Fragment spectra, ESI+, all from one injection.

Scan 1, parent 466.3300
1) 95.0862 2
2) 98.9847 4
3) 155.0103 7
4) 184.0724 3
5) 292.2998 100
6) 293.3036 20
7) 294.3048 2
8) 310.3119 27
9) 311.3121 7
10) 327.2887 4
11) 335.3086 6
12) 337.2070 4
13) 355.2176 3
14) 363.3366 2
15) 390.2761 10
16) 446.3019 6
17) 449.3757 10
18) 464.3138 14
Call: Likely the lipid LPE O-18:1 (C23H48NO6P, [M+H]+). RT = 438 s.
Peaks:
- 390.2761 C20H41NO4P+ loss of C3H8O2
- 327.2887 C20H39O3+
- 310.3119 C20H40NO+
- 292.2998 C20H38N+
- 155.0103 C3H8O5P+
- 98.9847 H4O4P+

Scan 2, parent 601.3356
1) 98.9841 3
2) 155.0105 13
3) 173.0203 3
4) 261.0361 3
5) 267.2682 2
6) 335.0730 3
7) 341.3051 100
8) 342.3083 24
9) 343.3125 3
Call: Likely the lipid LPI 18:0 (C27H53O12P, [M+H]+). RT = 444 s.
Peaks:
- 341.3051 C21H41O3+
- 155.0105 C3H8O5P+

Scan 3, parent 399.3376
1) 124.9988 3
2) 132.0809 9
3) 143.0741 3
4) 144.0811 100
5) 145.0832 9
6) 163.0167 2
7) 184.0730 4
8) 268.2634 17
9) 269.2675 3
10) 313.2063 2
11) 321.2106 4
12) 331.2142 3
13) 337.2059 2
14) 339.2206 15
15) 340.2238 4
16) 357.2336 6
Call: Low-mass fragments fit 144.0811 C10H10N+, 132.0809 C9H10N+. Ranked ion formulas (unconfirmed): C26H43N2O+ 0.15. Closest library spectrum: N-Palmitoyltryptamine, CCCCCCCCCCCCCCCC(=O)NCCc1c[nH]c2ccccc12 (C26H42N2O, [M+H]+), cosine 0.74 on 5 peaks; too weak to name it. RT = 464 s

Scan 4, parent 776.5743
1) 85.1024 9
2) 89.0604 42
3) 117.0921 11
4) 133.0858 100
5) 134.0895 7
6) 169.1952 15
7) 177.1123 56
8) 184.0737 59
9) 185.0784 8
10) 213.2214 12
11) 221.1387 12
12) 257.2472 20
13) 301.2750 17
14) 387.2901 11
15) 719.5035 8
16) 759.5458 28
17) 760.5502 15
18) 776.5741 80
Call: Neutral losses: NH3 to 759.5458. Low-mass fragments fit 169.1952 C12H25+, 89.0604 C4H9O2+. Formula: undetermined. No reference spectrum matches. RT = 467 s

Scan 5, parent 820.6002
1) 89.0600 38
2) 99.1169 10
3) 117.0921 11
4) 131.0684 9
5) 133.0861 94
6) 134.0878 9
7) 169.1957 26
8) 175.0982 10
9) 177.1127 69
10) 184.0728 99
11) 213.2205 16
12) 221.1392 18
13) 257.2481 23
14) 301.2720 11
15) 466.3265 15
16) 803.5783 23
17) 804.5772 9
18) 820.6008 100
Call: Low-mass fragments fit 169.1957 C12H25+, 133.0861 C6H13O3+, 99.1169 C7H15+, 89.0600 C4H9O2+. Formula: undetermined. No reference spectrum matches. RT = 467 s

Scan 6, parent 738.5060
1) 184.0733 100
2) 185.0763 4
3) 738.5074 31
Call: Best ion formula, uncertain: C41H73NO8P+. RT = 469 s

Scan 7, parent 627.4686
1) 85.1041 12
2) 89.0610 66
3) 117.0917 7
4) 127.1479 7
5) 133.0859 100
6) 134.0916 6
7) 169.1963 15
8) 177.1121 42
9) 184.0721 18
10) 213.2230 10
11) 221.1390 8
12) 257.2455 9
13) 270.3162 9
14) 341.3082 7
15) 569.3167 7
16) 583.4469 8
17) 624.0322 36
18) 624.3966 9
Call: Best ion formula, uncertain: C32H67O11+. The call may need more than this one scan. RT = 470 s

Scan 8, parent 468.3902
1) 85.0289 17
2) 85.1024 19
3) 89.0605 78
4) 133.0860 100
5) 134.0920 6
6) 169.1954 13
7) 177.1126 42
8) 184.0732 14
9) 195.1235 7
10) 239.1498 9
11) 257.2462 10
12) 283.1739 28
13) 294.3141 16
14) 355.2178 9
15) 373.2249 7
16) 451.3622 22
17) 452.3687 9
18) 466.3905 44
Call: Tentatively Hexaethylene glycol monododecyl ether, CCCCCCCCCCCCOCCOCCOCCOCCOCCOCCO or a related isomer (C24H50O7, [M+NH4]+). Likely class: Organooxygen compounds. RT = 473 s.
Peaks:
- 451.3622 C24H51O7+ loss of NH3
- 283.1739 C12H27O7+
- 239.1498 C10H23O6+
- 195.1235 C8H19O5+
- 169.1954 C12H25+
- 85.0289 C4H5O2+
Chance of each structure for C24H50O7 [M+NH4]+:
- Hexaethylene glycol monododecyl ether, CCCCCCCCCCCCOCCOCCOCCOCCOCCOCCO (0.40)
- CCCCCCCC(CCCC)OCCOCCOCCOCCOCCOCCO (0.04)
- none of these (0.56)

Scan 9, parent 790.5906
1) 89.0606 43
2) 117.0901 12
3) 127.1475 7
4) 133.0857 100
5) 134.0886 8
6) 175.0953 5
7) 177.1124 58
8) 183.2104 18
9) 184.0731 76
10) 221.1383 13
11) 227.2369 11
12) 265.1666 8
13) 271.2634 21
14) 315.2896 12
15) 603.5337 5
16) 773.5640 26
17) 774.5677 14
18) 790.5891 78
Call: Neutral losses: NH3 to 773.5640. Low-mass fragments fit 127.1475 C9H19+, 89.0606 C4H9O2+. Formula: undetermined. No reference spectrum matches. RT = 487 s

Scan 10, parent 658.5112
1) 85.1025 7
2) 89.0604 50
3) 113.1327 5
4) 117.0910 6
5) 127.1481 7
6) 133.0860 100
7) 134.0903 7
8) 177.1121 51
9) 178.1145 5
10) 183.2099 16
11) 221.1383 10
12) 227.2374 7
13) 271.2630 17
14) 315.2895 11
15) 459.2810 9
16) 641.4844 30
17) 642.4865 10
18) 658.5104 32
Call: Tentatively C13-Alcohol-10-ethoxylate, CCCCCCCCCCCCCOCCOCCOCCOCCOCCOCCOCCOCCOCCOCCO or a related isomer (C33H68O11, [M+NH4]+). RT = 490 s.
Peaks:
- 658.5104 C33H72NO11+ (precursor)
- 641.4844 C33H69O11+ loss of NH3
- 459.2810 C20H43O11+
- 315.2895 C19H39O3+
- 271.2630 C17H35O2+
- 227.2374 C15H31O+
- 221.1383 C10H21O5+
- 183.2099 C13H27+
- 177.1121 C8H17O4+
- 133.0860 C6H13O3+
- 127.1481 C9H19+
- 117.0910 C6H13O2+
- 113.1327 C8H17+
- 89.0604 C4H9O2+
Chance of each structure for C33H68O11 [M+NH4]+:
- C13-Alcohol-10-ethoxylate, CCCCCCCCCCCCCOCCOCCOCCOCCOCCOCCOCCOCCOCCOCCO (0.40)
- CC(C)CCCCCCCCCCOCCOCCOCCOCCOCCOCCOCCOCCOCCOCCO (0.07)
- none of these (0.53)

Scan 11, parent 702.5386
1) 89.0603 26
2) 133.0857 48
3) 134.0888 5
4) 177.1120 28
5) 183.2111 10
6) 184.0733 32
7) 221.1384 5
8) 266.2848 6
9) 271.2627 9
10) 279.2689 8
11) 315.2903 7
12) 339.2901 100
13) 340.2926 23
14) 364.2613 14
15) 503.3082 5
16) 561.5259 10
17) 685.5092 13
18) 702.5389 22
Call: Neutral losses: NH3 to 685.5092. Low-mass fragments fit 89.0603 C4H9O2+. Formula: undetermined. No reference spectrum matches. RT = 491 s

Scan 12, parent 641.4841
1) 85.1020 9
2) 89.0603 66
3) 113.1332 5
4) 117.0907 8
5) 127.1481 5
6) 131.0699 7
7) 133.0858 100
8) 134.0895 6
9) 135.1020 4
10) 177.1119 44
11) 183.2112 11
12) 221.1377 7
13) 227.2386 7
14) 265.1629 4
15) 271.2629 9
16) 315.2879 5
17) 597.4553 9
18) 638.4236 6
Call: Tentatively C13-Alcohol-10-ethoxylate, CCCCCCCCCCCCCOCCOCCOCCOCCOCCOCCOCCOCCOCCOCCO or a related isomer (C33H68O11, [M+H]+). Likely class: Organooxygen compounds. RT = 491 s.
Peaks:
- 597.4553 C31H65O10+ loss of C2H4O
- 315.2879 C19H39O3+
- 271.2629 C17H35O2+
- 221.1377 C10H21O5+
- 183.2112 C13H27+
- 177.1119 C8H17O4+
- 133.0858 C6H13O3+
- 131.0699 C6H11O3+
- 127.1481 C9H19+
- 117.0907 C6H13O2+
- 113.1332 C8H17+
- 89.0603 C4H9O2+
- 85.1020 C6H13+
Chance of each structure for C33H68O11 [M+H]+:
- C13-Alcohol-10-ethoxylate, CCCCCCCCCCCCCOCCOCCOCCOCCOCCOCCOCCOCCOCCOCCO (0.34)
- CC(C)CCCCCCCCCCOCCOCCOCCOCCOCCOCCOCCOCCOCCOCCO (0.03)
- none of these (0.63)

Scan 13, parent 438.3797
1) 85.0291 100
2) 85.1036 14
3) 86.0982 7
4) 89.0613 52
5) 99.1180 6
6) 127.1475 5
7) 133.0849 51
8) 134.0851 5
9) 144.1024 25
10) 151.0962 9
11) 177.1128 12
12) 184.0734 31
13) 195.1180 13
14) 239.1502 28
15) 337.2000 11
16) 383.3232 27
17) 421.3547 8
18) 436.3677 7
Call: Low-mass fragments fit 144.1024 C7H14NO2+, 127.1475 C9H19+, 85.0291 C4H5O2+. Formula: undetermined. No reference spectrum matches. RT = 497 s

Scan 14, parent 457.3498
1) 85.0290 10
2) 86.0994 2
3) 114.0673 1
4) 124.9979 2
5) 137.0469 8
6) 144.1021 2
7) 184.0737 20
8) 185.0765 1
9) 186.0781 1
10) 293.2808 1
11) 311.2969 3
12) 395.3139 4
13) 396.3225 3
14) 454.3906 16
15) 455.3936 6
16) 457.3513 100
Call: Low-mass fragments fit 144.1021 C7H14NO2+, 85.0290 C4H5O2+. Formula: undetermined. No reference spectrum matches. RT = 513 s

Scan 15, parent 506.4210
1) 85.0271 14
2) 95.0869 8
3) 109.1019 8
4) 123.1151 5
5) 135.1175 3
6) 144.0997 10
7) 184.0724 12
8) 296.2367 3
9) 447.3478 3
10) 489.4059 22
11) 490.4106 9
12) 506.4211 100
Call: Neutral losses: C3H9N to 447.3478. Low-mass fragments fit 135.1175 C10H15+, 109.1019 C8H13+. Formula: undetermined. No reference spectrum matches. RT = 514 s

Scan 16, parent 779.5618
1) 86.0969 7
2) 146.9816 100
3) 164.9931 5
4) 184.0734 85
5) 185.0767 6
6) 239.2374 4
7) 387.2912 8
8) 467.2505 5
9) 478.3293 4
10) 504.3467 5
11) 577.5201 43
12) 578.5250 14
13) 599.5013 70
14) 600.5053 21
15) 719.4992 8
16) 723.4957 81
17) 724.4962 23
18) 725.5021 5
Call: Neutral losses: C6H12O6 to 599.5013. Low-mass fragments fit 86.0969 C5H12N+. Formula: undetermined. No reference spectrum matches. RT = 527 s

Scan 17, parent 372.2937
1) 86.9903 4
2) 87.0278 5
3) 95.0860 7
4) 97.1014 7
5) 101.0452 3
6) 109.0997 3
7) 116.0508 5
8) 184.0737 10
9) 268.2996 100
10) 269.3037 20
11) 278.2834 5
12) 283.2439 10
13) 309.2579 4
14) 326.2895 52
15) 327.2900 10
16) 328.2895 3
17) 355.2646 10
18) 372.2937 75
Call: Best ion formula, uncertain: C21H42NO2S+. The call may need more than this one scan. RT = 531 s.
Peaks:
- 372.2937 C21H42NO2S+ (precursor)
- 326.2895 C20H40NS+ loss of CH2O2
- 278.2834 C19H36N+ loss of C2H6O2S
- 268.2996 C18H38N+
- 97.1014 C7H13+
- 95.0860 C7H11+
- 86.9903 C3H3OS+
Chance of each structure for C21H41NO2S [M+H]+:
- CCCCCCCCCCCCCCCCCC1NC(C(=O)O)CS1 (in silico) (0.11)
- none of these (0.89)

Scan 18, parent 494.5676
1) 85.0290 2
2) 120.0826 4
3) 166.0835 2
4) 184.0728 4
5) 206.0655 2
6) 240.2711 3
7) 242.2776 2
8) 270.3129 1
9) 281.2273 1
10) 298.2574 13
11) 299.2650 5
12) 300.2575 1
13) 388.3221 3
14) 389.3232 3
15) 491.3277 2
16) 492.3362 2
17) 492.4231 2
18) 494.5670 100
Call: Best ion formula, uncertain: C34H72N+. A better scan would help confirm this. RT = 558 s

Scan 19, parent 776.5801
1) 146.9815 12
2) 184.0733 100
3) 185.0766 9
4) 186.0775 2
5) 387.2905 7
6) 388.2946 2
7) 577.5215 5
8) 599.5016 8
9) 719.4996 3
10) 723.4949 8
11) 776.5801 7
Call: Best ion formula, uncertain: C42H83NO9P+. RT = 565 s.
Peaks:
- 776.5801 C42H83NO9P+ (precursor)
- 599.5016 C39H67O4+
- 577.5215 C37H69O4+
- 387.2905 C25H39O3+

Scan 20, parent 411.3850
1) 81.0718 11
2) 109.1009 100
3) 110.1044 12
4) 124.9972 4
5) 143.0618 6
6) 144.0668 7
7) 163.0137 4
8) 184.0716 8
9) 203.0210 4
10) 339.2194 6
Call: Low-mass fragments fit 109.1009 C8H13+. Ranked ion formulas (unconfirmed): C26H51O3+ 0.22. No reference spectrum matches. RT = 587 s

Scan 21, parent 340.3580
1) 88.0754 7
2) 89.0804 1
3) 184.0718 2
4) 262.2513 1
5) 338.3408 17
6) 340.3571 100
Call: Ion formula C22H46NO+; adduct and structure open. RT = 602 s

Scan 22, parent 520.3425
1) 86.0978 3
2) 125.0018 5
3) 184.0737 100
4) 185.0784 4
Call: Likely the lipid LPC 18:2 (C26H50NO7P, [M+H]+). RT = 604 s

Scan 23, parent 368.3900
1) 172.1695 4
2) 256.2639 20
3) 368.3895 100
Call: Ion C24H50NO+, likely [M+H]+ of C24H49NO; structure open. Likely class: Fatty Acyls. RT = 619 s.
Peaks:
- 368.3895 C24H50NO+ (precursor)
- 256.2639 C16H34NO+
- 172.1695 C10H22NO+
Chance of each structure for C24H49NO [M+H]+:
- N-octylhexadecanamide, CCCCCCCCCCCCCCCC(=O)NCCCCCCCC (0.27)
- N-tetradecyldecanamide, CCCCCCCCCCCCCCNC(=O)CCCCCCCCC (0.16)
- N-dodecyldodecanamide, CCCCCCCCCCCCNC(=O)CCCCCCCCCCC (0.04)
- none of these (0.53)

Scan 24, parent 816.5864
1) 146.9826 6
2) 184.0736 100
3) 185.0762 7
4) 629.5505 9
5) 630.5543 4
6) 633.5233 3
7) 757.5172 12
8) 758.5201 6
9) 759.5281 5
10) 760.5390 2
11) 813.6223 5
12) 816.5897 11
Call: Best ion formula, uncertain: C46H84NNaO7P+. Likely class: Glycerophospholipids. RT = 620 s.
Peaks:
- 816.5897 C46H84NNaO7P+ (precursor)
- 759.5281 C43H77NaO7P+ loss of C3H7N
- 757.5172 C43H75NaO7P+ loss of C3H9N
- 146.9826 C2H5NaO4P+

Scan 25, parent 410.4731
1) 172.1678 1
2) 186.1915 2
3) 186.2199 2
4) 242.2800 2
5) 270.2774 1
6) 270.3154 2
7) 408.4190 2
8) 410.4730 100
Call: Best ion formula, uncertain: C28H60N+. RT = 668 s

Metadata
Source given for the study: food metagenome
Mass spectrometer: maXis
Study design: A diverse collection of food and beverage samples (fruit, vegetables, meat, fish, dairy, tea, coffee) was profiled by LC-MS for the Global FoodOmics project. The data support a Qemistree molecular-family analysis of food chemistry rather than a controlled comparison.
Material: Veal_NS_raw
Data set: Qemistree Food data set with inputs
Accession: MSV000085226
